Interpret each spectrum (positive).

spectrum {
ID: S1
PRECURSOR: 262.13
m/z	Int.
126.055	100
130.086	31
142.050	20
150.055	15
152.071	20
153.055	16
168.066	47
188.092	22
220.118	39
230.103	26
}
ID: Fragments with one fitting formula: 142.050 C6H8NO3+, 130.086 C6H12NO2+, 126.055 C6H8NO2+. tR 1.9 min.

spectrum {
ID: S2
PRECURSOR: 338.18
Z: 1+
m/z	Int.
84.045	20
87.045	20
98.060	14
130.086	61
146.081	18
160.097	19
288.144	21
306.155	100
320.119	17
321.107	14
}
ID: Fragments with one fitting formula: 160.097 C7H14NO3+, 146.081 C6H12NO3+, 130.086 C6H12NO2+, 98.060 C5H8NO+, 87.045 C4H7O2+, 84.045 C4H6NO+. Possible markers: 84.045 (glutamate or glutamine fragment). tR 1.9 min.

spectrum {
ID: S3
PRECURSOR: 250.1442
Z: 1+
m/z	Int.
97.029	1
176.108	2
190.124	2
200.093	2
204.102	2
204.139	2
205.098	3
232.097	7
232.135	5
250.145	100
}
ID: Fragments with one fitting formula: 97.029 C5H5O2+. tR 2.1 min.

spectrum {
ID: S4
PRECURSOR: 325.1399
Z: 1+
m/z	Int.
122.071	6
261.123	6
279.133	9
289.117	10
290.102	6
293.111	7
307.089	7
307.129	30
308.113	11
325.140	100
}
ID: Fragments with one fitting formula: 122.071 C6H8N3+. tR 2.1 min.

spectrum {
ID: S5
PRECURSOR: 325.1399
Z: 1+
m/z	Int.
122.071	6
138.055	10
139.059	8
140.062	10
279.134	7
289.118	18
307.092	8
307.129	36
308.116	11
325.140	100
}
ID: Fragments with one fitting formula: 138.055 C7H8NO2+, 122.071 C6H8N3+. tR 2.0 min.

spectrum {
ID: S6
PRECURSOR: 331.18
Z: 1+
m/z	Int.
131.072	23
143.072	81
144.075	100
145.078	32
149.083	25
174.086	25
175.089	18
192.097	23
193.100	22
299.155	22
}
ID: Unassigned. tR 2.1 min.

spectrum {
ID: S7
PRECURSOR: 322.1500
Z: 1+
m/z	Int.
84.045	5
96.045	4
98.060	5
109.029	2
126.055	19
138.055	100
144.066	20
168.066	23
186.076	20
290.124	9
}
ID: Fragments with one fitting formula: 144.066 C6H10NO3+, 126.055 C6H8NO2+, 98.060 C5H8NO+. tR 1.9 min.

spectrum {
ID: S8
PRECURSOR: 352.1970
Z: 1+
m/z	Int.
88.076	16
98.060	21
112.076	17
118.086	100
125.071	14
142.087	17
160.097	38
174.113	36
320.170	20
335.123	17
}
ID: Fragments with one fitting formula: 174.113 C8H16NO3+, 160.097 C7H14NO3+, 142.087 C7H12NO2+, 125.071 C6H9N2O+, 118.086 C5H12NO2+, 112.076 C6H10NO+, 98.060 C5H8NO+, 88.076 C4H10NO+. tR 2.1 min.

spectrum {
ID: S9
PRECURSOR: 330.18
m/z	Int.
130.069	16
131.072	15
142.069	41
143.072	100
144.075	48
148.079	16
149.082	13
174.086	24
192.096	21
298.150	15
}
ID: Fragments with one fitting formula: 149.082 C7H9N4+. tR 1.8 min.

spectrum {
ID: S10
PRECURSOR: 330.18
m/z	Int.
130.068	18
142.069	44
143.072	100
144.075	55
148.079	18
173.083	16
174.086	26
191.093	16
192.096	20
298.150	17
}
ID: No confident match or formula. tR 2.1 min.

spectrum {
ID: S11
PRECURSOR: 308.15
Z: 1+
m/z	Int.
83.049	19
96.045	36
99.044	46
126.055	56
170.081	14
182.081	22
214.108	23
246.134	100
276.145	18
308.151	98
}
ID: Fragments with one fitting formula: 170.081 C8H12NO3+, 126.055 C6H8NO2+, 99.044 C5H7O2+, 96.045 C5H6NO+, 83.049 C5H7O+. tR 1.9 min.

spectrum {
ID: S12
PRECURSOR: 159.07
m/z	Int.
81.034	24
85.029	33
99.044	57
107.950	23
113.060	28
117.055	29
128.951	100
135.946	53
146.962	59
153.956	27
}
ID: Reads as inorganic or metal-containing ion. A better scan would help confirm this. Confidence 0.78. tR 1.8 min.

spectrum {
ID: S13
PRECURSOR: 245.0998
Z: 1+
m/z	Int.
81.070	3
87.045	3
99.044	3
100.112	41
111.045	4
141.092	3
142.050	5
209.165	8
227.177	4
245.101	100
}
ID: Fragments with one fitting formula: 87.045 C4H7O2+, 81.070 C6H9+. tR 1.9 min.

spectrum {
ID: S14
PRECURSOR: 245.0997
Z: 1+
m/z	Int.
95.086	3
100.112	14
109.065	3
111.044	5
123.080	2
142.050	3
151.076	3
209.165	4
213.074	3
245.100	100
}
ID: Fragments with one fitting formula: 109.065 C7H9O+, 95.086 C7H11+. tR 1.8 min.

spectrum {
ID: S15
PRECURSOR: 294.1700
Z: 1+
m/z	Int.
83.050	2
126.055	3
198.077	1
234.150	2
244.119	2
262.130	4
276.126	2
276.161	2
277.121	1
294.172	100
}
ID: Fragments with one fitting formula: 126.055 C6H8NO2+, 83.050 C5H7O+. tR 1.9 min.

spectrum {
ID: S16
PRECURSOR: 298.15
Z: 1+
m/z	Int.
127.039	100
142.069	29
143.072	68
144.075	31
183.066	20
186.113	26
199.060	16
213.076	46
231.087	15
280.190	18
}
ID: Unassigned. tR 1.9 min.

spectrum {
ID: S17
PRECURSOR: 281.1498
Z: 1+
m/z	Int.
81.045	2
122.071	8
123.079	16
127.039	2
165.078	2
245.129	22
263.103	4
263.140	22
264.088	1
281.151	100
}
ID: Fragments with one fitting formula: 127.039 C6H7O3+, 122.071 C6H8N3+, 81.045 C4H5N2+. tR 1.9 min.

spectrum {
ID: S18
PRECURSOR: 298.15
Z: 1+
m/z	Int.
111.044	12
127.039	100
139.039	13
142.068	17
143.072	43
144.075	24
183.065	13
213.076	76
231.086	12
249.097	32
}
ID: Unassigned. tR 1.8 min.

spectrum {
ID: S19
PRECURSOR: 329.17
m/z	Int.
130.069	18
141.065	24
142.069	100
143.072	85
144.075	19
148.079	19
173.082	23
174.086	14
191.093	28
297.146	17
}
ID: Fragments with one fitting formula: 173.082 C9H9N4+. tR 2.1 min.

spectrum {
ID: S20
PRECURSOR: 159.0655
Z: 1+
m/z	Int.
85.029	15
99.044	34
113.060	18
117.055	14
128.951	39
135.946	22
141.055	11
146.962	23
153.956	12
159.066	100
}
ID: Fragments with one fitting formula: 141.055 C7H9O3+, 117.055 C5H9O3+, 113.060 C6H9O2+, 99.044 C5H7O2+, 85.029 C4H5O2+. tR 2.0 min.

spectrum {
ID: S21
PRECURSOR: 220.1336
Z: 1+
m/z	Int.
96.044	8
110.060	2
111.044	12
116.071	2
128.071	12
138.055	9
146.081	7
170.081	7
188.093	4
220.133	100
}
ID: Fragments with one fitting formula: 138.055 C7H8NO2+, 128.071 C6H10NO2+, 116.071 C5H10NO2+, 111.044 C6H7O2+, 110.060 C6H8NO+, 96.044 C5H6NO+. tR 2.1 min.

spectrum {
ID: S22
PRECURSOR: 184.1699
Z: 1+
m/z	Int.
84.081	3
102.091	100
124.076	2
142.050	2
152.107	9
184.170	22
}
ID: Fragments with one fitting formula: 102.091 C5H12NO+. tR 1.9 min.

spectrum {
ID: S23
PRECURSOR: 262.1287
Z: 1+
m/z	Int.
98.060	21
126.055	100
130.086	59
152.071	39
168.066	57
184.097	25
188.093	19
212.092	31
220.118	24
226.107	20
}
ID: Fragments with one fitting formula: 130.086 C6H12NO2+, 126.055 C6H8NO2+, 98.060 C5H8NO+. tR 2.1 min.

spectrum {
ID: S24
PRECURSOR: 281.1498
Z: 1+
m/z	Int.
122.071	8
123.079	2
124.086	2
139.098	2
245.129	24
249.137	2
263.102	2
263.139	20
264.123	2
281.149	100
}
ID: Fragments with one fitting formula: 139.098 C6H11N4+, 122.071 C6H8N3+. tR 2.1 min.

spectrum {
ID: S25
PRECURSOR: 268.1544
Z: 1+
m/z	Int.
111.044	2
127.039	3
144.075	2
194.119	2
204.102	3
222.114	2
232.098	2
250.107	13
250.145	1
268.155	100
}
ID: Fragments with one fitting formula: 127.039 C6H7O3+, 111.044 C6H7O2+. tR 1.8 min.

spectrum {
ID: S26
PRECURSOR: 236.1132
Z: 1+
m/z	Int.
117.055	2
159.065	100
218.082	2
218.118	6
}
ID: Fragments with one fitting formula: 159.065 C7H11O4+. tR 1.9 min.

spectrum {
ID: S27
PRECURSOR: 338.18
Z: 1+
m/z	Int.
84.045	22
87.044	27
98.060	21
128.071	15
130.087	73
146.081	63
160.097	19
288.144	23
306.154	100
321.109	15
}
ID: Fragments with one fitting formula: 160.097 C7H14NO3+, 146.081 C6H12NO3+, 130.087 C6H12NO2+, 128.071 C6H10NO2+, 98.060 C5H8NO+, 87.044 C4H7O2+, 84.045 C4H6NO+. Possible markers: 84.045 (glutamate or glutamine fragment). tR 2.0 min.

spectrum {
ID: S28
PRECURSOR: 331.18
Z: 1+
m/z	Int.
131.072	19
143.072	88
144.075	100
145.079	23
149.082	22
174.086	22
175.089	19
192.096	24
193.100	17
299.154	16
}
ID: Not annotated. tR 1.9 min.

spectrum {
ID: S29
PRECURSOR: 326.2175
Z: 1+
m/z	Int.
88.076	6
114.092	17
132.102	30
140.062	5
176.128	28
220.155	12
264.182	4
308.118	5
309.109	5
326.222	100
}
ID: Fragments with one fitting formula: 132.102 C6H14NO2+, 114.092 C6H12NO+, 88.076 C4H10NO+. tR 1.8 min.

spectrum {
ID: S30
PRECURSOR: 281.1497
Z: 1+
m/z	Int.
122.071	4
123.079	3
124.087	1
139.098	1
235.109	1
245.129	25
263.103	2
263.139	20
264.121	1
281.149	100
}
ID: Fragments with one fitting formula: 122.071 C6H8N3+. tR 2.0 min.

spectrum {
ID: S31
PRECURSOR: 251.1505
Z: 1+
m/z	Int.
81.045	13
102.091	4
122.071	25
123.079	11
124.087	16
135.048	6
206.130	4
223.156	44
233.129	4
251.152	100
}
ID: Fragments with one fitting formula: 124.087 C6H10N3+, 122.071 C6H8N3+, 102.091 C5H12NO+, 81.045 C4H5N2+. tR 1.8 min.

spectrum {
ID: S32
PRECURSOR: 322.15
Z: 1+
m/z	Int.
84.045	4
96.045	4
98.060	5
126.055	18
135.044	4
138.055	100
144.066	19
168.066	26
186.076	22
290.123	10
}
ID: Fragments with one fitting formula: 144.066 C6H10NO3+, 126.055 C6H8NO2+, 98.060 C5H8NO+. tR 1.8 min.

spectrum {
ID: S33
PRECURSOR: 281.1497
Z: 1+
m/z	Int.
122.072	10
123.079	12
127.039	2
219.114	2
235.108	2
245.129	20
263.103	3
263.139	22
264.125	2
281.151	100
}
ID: Fragments with one fitting formula: 127.039 C6H7O3+, 122.072 C6H8N3+. tR 1.8 min.

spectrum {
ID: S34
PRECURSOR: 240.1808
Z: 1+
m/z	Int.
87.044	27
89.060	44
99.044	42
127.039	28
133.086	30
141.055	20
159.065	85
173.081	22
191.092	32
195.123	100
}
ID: Unknown. tR 1.8 min.

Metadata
Source given for the study: environmental samples
Instrument: Q Exactive
This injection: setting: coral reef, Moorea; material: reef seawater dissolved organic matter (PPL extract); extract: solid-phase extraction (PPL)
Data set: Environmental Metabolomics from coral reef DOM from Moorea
